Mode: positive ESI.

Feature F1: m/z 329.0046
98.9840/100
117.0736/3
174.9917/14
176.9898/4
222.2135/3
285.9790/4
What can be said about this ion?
Tentative composition C9H19Cl3O4P+. What was isolated is the M+2 isotope of that ion. tR 6.7 min. Collision energy 40.

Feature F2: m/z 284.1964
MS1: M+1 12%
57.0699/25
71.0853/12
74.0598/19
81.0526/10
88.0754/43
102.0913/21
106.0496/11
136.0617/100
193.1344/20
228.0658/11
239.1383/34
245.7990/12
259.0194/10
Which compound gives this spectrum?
Precursor loses C2H7N to 239.1383. By mass alone: 106.0496 C3H8NO3+, 102.0913 C5H12NO+, 88.0754 C4H10NO+, 74.0598 C3H8NO+, 71.0853 C5H11+, 57.0699 C4H9+. No formula scored well. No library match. tR 6.6 min. Collision energy 40.

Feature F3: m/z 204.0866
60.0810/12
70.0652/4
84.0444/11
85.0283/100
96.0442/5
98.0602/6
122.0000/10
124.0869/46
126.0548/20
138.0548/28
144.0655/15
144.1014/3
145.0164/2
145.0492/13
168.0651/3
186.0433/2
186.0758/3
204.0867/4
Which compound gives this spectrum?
Tentatively N-acetylglucosamine, CC(=O)NC1C(O)OC(CO)C(O)C1O (C8H15NO6, [M+H-H2O]+). The spectrum may be mixed. tR 6.6 min. Collision energy 40.
Structure candidates, most likely first: N-acetylglucosamine, CC(=O)NC1C(O)OC(CO)C(O)C1O as [M+H-H2O]+: 0.55 | N-Acetyl-glucopyranosylamine, CC(=O)NC1OC(CO)C(O)C(O)C1O as [M+H-H2O]+: 0.09 | CC1=NC2C(O1)OC(CO)C(O)C2O as [M+H]+: 0.03 | not listed: 0.33
Assigned peaks: 204.0867 C8H14NO5+ precursor | 145.0492 C6H9O4+ loss of C2H5NO | 144.0655 C6H10NO3+ loss of C2H4O2 | 138.0548 C7H8NO2+ loss of CH6O3 | 126.0548 C6H8NO2+ loss of C2H6O3 | 98.0602 C5H8NO+ | 96.0442 C5H6NO+ | 85.0283 C4H5O2+ | 84.0444 C4H6NO+ | 70.0652 C4H8N+ | 60.0810 C3H10N+

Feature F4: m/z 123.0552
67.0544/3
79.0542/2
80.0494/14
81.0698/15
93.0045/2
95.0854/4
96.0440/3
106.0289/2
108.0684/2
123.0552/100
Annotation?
Composition C6H7N2O+; not identified further. The spectrum may be mixed. tR 6.6 min. Collision energy 40.

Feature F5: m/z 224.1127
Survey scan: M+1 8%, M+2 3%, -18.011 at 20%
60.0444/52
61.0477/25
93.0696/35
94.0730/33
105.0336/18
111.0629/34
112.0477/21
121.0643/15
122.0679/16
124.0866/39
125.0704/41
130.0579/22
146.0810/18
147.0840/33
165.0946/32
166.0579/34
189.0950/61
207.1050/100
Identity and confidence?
Composition C8H18NO6+; not identified further. A better scan would help confirm this. Some main peaks are unassigned, so the spectrum may be mixed. tR 6.7 min. Collision energy 40.

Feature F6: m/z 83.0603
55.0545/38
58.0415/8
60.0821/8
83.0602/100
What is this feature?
Composition C4H7N2+; not identified further. tR 6.7 min. Collision energy 40.

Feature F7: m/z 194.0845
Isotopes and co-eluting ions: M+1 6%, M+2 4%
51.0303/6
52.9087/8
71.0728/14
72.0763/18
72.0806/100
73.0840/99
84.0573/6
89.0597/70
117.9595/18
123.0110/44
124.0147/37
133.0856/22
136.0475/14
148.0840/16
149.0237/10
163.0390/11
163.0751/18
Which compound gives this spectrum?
Tentative composition C7H16NO3S+. tR 6.7 min. Collision energy 40.
Assigned peaks: 133.0856 C6H13O3+ loss of CH3NS | 123.0110 C3H7O3S+ loss of C4H9N | 89.0597 C4H9O2+ | 72.0806 C4H10N+

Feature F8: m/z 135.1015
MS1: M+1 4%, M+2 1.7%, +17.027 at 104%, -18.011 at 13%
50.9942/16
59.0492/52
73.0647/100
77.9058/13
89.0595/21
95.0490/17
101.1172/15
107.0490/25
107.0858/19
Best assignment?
Composition C6H15O3+; not identified further. A better scan would help confirm this. tR 6.7 min. Collision energy 40.
Structure candidates for C6H14O3 [M+H]+, most likely first: Diglyme, COCCOCCOC: 0.30 | 1,2,6-Hexanetriol, OCCCCC(O)CO: 0.14 | 2-(2-Ethoxyethoxy)ethanol, CCOCCOCCO: 0.08 | not listed: 0.48
Assigned peaks: 89.0595 C4H9O2+ loss of C2H6O | 73.0647 C4H9O+ loss of C2H6O2 | 59.0492 C3H7O+ loss of C3H8O2

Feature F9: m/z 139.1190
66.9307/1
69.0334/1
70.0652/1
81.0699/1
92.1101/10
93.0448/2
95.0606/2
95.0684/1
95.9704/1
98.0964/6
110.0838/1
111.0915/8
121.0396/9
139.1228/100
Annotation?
No formula scored well. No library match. The spectrum may be mixed. tR 6.6 min. Collision energy 40.

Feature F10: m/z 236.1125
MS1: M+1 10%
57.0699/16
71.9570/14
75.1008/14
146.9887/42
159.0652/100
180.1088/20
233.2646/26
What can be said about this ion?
Tentatively triacetin, CC(=O)OCC(COC(C)=O)OC(C)=O (C9H14O6, [M+NH4]+). tR 6.6 min. Collision energy 40.

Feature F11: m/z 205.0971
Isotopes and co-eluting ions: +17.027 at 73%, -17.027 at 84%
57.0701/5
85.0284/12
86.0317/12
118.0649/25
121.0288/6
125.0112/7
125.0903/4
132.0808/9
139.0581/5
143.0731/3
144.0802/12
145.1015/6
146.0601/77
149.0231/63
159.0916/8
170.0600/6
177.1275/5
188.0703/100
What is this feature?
Precursor loses NH3 to 188.0703. By mass alone: 159.0916 C10H11N2+, 144.0802 C10H10N+, 132.0808 C9H10N+, 118.0649 C8H8N+, 85.0284 C4H5O2+, 57.0701 C4H9+. No formula scored well. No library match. tR 6.7 min. Collision energy 40.

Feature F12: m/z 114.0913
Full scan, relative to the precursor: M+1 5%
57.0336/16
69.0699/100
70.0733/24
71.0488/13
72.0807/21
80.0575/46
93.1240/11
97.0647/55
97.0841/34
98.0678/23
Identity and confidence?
C6H12NO+; most likely C6H11NO as [M+H]+. No structure assigned. tR 6.6 min. Collision energy 40.
Assigned peaks: 97.0647 C6H9O+ loss of NH3 | 72.0807 C4H10N+ loss of C2H2O | 71.0488 C4H7O+ loss of C2H5N | 69.0699 C5H9+ loss of CH3NO | 57.0336 C3H5O+ loss of C3H7N

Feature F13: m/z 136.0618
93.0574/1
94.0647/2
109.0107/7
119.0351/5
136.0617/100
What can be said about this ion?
Tentative composition C5H6N5+. The spectrum may be mixed. tR 6.7 min. Collision energy 40.

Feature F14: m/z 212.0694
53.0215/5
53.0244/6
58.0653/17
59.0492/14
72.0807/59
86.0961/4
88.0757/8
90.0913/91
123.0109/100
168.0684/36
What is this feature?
By mass alone: 90.0913 C4H12NO+, 88.0757 C4H10NO+, 72.0807 C4H10N+, 59.0492 C3H7O+, 58.0653 C3H8N+. Ranked ion formulas (unconfirmed): C5H14N3O4S+ (90% of fragment height). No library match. The spectrum may be mixed. tR 6.6 min. Collision energy 40.

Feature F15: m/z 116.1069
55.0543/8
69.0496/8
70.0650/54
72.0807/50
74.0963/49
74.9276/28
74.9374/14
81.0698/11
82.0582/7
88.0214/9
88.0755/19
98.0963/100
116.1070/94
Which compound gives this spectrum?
Precursor loses H2O to 98.0963, C2H2O to 74.0963, C2H6O to 70.0650. Ranked ion formulas (unconfirmed): C6H14NO+ (71% of fragment height). Top candidate: [M+H]+ of C6H13NO. Assuming C6H14NO+: main product ions: 98.0963 C6H12N+, 88.0755 C4H10NO+, 81.0698 C6H9+, 74.0963 C4H12N+, 72.0807 C4H10N+, 70.0650 C4H8N+, 55.0543 C4H7+. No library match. The spectrum may be mixed. tR 6.6 min. Collision energy 40.

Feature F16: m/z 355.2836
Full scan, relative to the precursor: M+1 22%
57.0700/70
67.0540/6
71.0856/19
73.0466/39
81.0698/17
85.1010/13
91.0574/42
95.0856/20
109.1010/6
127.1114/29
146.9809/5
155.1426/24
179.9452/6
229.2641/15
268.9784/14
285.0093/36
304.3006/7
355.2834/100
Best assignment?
Tentative composition C21H39O4+. tR 6.6 min. Collision energy 40.
Assigned peaks: 355.2834 C21H39O4+ precursor | 155.1426 C10H19O+ | 127.1114 C8H15O+ | 109.1010 C8H13+ | 95.0856 C7H11+ | 85.1010 C6H13+ | 81.0698 C6H9+ | 71.0856 C5H11+ | 67.0540 C5H7+ | 57.0700 C4H9+

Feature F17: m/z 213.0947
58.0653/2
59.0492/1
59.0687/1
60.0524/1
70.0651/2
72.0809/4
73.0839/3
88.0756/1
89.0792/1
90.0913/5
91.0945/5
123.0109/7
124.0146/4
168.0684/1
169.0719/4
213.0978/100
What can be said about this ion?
By mass alone: 90.0913 C4H12NO+, 88.0756 C4H10NO+, 59.0492 C3H7O+, 58.0653 C3H8N+. No formula scored well. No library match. The spectrum may be mixed. tR 6.6 min. Collision energy 40.

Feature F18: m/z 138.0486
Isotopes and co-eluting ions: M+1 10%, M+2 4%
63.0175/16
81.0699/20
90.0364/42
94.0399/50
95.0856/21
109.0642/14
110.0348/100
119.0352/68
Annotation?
Precursor loses C2H5NO2 to 63.0175. No formula scored well. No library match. tR 6.7 min. Collision energy 40.

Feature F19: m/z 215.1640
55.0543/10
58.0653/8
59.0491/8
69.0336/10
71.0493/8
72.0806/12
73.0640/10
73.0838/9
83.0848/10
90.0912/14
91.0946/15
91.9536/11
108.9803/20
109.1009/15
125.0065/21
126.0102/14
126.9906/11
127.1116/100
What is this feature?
Tentative composition C12H23O3+. This spectrum alone may not be enough to confirm it. The spectrum may be mixed. tR 6.7 min. Collision energy 40.
Assigned peaks: 127.1116 C8H15O+ loss of C4H8O2 | 109.1009 C8H13+ | 83.0848 C6H11+ | 73.0640 C4H9O+ | 71.0493 C4H7O+ | 69.0336 C4H5O+ | 59.0491 C3H7O+ | 55.0543 C4H7+

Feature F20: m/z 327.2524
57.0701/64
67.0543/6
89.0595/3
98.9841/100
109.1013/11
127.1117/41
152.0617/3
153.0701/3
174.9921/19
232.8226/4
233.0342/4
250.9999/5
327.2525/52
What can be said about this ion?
Composition C19H35O4+; not identified further. May be an in-source fragment. The spectrum may be mixed. tR 6.6 min. Collision energy 40.

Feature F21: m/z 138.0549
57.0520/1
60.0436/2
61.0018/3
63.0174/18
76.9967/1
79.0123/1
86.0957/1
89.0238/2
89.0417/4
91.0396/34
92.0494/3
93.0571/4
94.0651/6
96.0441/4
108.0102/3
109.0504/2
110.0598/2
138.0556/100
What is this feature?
Composition C7H8NO2+; not identified further. May be an in-source fragment. The spectrum may be mixed. tR 6.7 min. Collision energy 40.

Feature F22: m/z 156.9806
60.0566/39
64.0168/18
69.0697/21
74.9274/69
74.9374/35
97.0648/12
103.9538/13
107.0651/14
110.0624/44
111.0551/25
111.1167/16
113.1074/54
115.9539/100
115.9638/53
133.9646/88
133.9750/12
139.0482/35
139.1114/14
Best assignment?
No formula scored well. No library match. The spectrum may be mixed. tR 6.6 min. Collision energy 40.

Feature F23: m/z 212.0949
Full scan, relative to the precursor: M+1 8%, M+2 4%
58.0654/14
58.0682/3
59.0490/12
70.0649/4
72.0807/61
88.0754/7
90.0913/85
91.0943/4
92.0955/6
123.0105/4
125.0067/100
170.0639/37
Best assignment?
C7H18NO4S+; most likely C7H17NO4S as [M+H]+. No structure assigned. tR 6.6 min. Collision energy 40.
Structure candidates for C7H17NO4S [M+H]+, most likely first: C[N+](C)(CCO)CCCS(=O)(=O)[O-]: 0.34 | CCN(CCO)CCCS(=O)(=O)O (in silico): 0.04 | not listed: 0.62
Assigned peaks: 123.0105 C3H7O3S+ loss of C4H11NO | 90.0913 C4H12NO+ | 88.0754 C4H10NO+ | 72.0807 C4H10N+ | 70.0649 C4H8N+ | 59.0490 C3H7O+ | 58.0654 C3H8N+

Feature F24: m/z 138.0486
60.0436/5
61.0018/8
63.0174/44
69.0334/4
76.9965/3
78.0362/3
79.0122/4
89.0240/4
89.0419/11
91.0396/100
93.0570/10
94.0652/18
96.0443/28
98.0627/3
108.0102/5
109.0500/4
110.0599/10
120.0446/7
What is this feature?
Precursor loses C2H5NO2 to 63.0174. No formula scored well. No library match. The spectrum may be mixed. tR 6.7 min. Collision energy 40.

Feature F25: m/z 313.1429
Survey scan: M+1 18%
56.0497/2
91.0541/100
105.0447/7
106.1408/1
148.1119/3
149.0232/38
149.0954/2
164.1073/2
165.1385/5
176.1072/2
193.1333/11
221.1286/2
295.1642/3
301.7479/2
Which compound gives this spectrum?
By mass alone: 105.0447 C6H5N2+, 91.0541 C7H7+. Commonly read as 91.0541 (benzyl or tropylium), though other structures fit. No formula scored well. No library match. tR 6.7 min. Collision energy 40.

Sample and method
Acquired on: Thermo Q Exactive HF-X Orbitrap
Study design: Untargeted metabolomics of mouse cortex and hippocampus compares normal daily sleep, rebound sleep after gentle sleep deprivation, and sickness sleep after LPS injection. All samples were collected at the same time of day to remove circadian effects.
Sample: run type: pooled QC; method: data-dependent MS/MS, positive mode; material: Brain; chromatography: HILIC; SeQuant ZIC- pHILIC (150 x 2.1mm,5um)
Title: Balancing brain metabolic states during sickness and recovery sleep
